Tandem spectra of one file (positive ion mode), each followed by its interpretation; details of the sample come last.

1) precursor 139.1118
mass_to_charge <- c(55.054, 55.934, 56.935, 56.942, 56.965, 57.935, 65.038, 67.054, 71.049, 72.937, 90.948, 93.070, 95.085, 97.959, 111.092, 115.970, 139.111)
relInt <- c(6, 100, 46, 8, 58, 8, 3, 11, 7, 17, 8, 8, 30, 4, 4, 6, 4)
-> Tentative composition C9H15O+. Some main peaks are unassigned, so the spectrum may be mixed. Elutes at 280 s.

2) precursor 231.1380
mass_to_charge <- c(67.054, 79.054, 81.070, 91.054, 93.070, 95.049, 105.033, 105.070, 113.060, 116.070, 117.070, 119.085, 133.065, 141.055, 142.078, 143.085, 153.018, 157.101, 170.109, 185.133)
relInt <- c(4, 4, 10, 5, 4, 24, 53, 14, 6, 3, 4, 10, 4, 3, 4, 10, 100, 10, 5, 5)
ann <- c(NA, "C6H7+", "C6H9+", "C7H7+", NA, "C6H7O+", "C7H5O+", "C8H9+", "C6H9O2+", NA, NA, "C9H11+", NA, NA, NA, "C11H11+ loss of C4H8O2", NA, "C12H13+ loss of C3H6O2", NA, "C14H17+ loss of CH2O2")
-> Composition C15H19O2+; not identified further. Elutes at 253 s.

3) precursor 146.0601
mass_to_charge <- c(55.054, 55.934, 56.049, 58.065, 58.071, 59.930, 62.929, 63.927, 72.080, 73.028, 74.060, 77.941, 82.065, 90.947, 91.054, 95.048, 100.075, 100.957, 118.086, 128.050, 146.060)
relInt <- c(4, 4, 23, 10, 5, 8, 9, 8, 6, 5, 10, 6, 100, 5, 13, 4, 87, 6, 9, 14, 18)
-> Composition C9H8NO+; not identified further. Elutes at 272 s.

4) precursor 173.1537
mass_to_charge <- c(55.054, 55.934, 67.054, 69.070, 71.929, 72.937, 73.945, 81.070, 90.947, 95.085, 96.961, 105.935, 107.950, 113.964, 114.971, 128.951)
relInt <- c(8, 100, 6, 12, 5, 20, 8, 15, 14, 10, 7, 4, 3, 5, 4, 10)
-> Ion C10H21O2+, likely [M+H]+ of C10H20O2; structure open. Some main peaks are unassigned, so the spectrum may be mixed. Elutes at 256 s.

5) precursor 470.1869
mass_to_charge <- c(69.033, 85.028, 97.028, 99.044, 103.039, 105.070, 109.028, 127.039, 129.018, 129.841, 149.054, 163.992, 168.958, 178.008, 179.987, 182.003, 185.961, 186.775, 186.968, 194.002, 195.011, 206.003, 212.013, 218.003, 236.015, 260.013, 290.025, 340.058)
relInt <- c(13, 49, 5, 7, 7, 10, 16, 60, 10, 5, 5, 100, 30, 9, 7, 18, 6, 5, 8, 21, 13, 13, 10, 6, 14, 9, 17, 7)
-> Fragments with one fitting formula: 129.018 C5H5O4+, 127.039 C6H7O3+, 109.028 C6H5O2+, 105.070 C8H9+, 103.039 C4H7O3+, 99.044 C5H7O2+, 85.028 C4H5O2+, 69.033 C4H5O+. Elutes at 264 s.

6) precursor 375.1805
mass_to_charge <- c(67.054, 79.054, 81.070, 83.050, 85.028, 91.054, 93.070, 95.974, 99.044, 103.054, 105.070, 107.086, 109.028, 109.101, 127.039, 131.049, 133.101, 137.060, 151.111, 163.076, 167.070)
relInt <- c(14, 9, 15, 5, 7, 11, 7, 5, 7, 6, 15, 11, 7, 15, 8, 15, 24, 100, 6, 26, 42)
ann <- c("C5H7+", "C6H7+", "C6H9+", "C5H7O+", "C4H5O2+", "C7H7+ benzyl/tropylium", "C7H9+", NA, "C5H7O2+", "C8H7+", "C8H9+", "C8H11+", "C6H5O2+", "C8H13+", "C6H7O3+", "C9H7O+", "C10H13+", "C8H9O2+ (piece *Cc1ccc(O)c(OC)c1)", "C10H15O+", "C10H11O2+", "C9H11O3+")
-> [M+H]+ of C21H26O6, probably Hexahydrocurcumin, COc1cc(CCC(=O)CC(O)CCc2ccc(O)c(OC)c2)ccc1O. Elutes at 292 s.
Structure candidates for C21H26O6 [M+H]+, most likely first: Hexahydrocurcumin, COc1cc(CCC(=O)CC(O)CCc2ccc(O)c(OC)c2)ccc1O 84% | none of these 16%

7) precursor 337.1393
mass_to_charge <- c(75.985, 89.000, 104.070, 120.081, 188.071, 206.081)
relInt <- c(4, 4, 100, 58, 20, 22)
ann <- c(NA, NA, "C4H10NO2+", "C8H10N+", "C11H10NO2+", "C11H12NO3+")
-> Tentative composition C16H21N2O6+. Elutes at 291 s.

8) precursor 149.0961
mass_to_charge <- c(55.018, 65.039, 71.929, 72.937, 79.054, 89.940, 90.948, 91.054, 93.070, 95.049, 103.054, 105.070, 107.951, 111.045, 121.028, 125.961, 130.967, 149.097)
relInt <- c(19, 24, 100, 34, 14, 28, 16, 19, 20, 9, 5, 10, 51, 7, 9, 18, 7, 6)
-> Composition C10H13O+; not identified further. Some main peaks are unassigned, so the spectrum may be mixed. Elutes at 275 s.

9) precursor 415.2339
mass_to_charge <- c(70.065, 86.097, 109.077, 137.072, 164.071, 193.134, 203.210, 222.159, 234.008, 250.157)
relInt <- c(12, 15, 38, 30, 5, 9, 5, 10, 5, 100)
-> Fragments with one fitting formula: 86.097 C5H12N+, 70.065 C4H8N+. Elutes at 308 s.

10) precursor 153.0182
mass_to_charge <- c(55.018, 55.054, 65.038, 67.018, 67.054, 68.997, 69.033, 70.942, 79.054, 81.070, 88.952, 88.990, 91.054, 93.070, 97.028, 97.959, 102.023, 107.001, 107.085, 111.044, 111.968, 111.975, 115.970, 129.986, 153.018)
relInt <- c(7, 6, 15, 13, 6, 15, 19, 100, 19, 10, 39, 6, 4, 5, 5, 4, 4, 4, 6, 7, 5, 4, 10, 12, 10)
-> Tentative composition C7H5O4+. Some main peaks are unassigned, so the spectrum may be mixed. Elutes at 263 s.

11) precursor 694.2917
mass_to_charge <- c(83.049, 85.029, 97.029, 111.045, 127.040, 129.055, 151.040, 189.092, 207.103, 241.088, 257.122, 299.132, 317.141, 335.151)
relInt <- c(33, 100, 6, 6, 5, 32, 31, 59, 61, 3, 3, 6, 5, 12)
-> Fragments with one fitting formula: 111.045 C6H7O2+, 97.029 C5H5O2+, 85.029 C4H5O2+, 83.049 C5H7O+. Elutes at 261 s.

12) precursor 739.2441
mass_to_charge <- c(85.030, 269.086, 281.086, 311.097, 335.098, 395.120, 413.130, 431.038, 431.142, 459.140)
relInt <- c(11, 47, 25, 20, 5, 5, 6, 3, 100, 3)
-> Ion C34H43O18+, likely [M+H]+ of C34H42O18; structure open. Elutes at 288 s.

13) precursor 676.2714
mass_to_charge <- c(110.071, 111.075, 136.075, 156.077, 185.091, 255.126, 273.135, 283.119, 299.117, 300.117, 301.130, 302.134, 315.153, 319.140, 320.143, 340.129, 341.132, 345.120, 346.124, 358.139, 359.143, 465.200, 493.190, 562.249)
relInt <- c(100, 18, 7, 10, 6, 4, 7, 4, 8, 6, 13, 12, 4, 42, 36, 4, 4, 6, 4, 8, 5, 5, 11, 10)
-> Fragments with one fitting formula: 156.077 C6H10N3O2+, 136.075 C8H10NO+, 110.071 C5H8N3+. Ranked ion formulas (unconfirmed): C32H42N3O13+ (94% of fragment height). Elutes at 279 s.

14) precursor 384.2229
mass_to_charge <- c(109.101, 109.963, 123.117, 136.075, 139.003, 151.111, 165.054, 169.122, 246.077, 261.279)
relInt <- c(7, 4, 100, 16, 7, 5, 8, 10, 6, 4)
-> Ranked ion formulas (unconfirmed): C16H34NO9+ (75% of fragment height). The first would be C16H30O9 as [M+NH4]+. Assuming C16H34NO9+: fragments: 169.122 C10H17O2+, 165.054 C9H9O3+, 151.111 C10H15O+, 123.117 C9H15+, 109.101 C8H13+. Elutes at 252 s.

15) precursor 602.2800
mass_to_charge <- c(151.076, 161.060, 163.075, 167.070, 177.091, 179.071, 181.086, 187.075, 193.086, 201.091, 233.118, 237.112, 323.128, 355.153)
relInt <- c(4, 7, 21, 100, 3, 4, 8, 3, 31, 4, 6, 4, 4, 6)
ann <- c("C9H11O2+", "C10H9O2+", "C10H11O2+", "C9H11O3+", NA, NA, "C10H13O3+", NA, "C11H13O3+", NA, "C14H17O3+", "C13H17O4+", "C20H19O4+", NA)
-> [M+NH4]+ of C28H40O13; a weak lead is COc1cc(CC(CO)C(COC2OC(CO)C(O)C(O)C2O)Cc2cc(OC)c(O)c(OC)c2)cc(OC)c1O or something close to it. Elutes at 278 s.
Structure candidates for C28H40O13 [M+NH4]+, most likely first: COc1cc(CC(CO)C(COC2OC(CO)C(O)C(O)C2O)Cc2cc(OC)c(O)c(OC)c2)cc(OC)c1O 23% | COCC(Cc1cc(OC)c(O)c(OC)c1)C(COC1OC(CO)C(O)C(O)C1O)Cc1cc(O)c(O)c(OC)c1 4% | COc1cc(CC(CO)C(CO)Cc2cc(OC)c(OC3OC(CO)C(O)C(O)C3O)c(OC)c2)cc(OC)c1O 3% | none of these 70%

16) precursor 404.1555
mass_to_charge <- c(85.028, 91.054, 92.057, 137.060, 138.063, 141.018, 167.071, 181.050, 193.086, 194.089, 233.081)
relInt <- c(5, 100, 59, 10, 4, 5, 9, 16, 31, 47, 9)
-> Fragments with one fitting formula: 167.071 C9H11O3+, 141.018 C6H5O4+, 91.054 C7H7+, 85.028 C4H5O2+. Elutes at 274 s.

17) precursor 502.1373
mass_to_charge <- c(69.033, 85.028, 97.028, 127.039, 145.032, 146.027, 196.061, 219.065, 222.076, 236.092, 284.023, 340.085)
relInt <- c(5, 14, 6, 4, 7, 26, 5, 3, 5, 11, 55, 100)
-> Precursor loses C6H10O5 to 340.085. Ranked ion formulas (unconfirmed): C21H28NO11S+ (100% of fragment height). Assuming C21H28NO11S+: assigned ions: 340.085 C15H18NO6S+, 284.023 C11H10NO6S+, 236.092 C12H14NO4+, 222.076 C11H12NO4+, 196.061 C9H10NO4+, 145.032 C6H9O2S+, 127.039 C6H7O3+, 97.028 C5H5O2+, 85.028 C4H5O2+, 69.033 C4H5O+. Elutes at 260 s.

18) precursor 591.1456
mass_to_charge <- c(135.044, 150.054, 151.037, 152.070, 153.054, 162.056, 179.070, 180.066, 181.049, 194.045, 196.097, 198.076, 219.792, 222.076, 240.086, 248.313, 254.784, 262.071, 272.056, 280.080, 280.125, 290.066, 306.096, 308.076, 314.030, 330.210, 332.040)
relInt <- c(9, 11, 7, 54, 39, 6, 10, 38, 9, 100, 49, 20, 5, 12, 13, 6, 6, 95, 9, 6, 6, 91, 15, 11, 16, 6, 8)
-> Ranked ion formulas (unconfirmed): C26H27N2O14+ (94% of fragment height). Assuming C26H27N2O14+: assigned ions: 332.040 C15H10NO8+, 314.030 C15H8NO7+, 308.076 C14H14NO7+, 306.096 C15H16NO6+, 290.066 C14H12NO6+, 272.056 C14H10NO5+, 262.071 C13H12NO5+, 240.086 C11H14NO5+, 222.076 C11H12NO4+, 198.076 C9H12NO4+, 196.097 C10H14NO3+, 194.045 C9H8NO4+, 181.049 C9H9O4+, 180.066 C9H10NO3+, 179.070 C10H11O3+, 153.054 C8H9O3+, 152.070 C8H10NO2+, 150.054 C8H8NO2+, 135.044 C8H7O2+. Elutes at 259 s.

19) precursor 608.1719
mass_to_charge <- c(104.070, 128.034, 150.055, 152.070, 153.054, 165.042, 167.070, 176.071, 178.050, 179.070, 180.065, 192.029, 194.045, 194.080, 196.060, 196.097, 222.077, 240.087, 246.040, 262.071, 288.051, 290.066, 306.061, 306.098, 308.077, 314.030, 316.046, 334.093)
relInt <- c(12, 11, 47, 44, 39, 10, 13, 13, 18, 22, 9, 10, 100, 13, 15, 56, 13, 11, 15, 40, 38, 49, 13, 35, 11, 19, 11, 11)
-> Fragments with one fitting formula: 167.070 C9H11O3+, 153.054 C8H9O3+, 152.070 C8H10NO2+, 128.034 C5H6NO3+, 104.070 C4H10NO2+. Ranked ion formulas (unconfirmed): C26H30N3O14+ (97% of fragment height); C38H26NO7+ (97% of fragment height). Elutes at 260 s.

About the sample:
Sample origin: Piper
Mass spectrometer: Orbitrap ID-X
Preparation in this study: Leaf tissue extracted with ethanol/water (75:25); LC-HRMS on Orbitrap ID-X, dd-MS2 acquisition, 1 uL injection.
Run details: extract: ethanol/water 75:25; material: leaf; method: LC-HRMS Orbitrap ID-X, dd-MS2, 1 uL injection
Data set: Piper Plants LC-HRMS Screening
Accession: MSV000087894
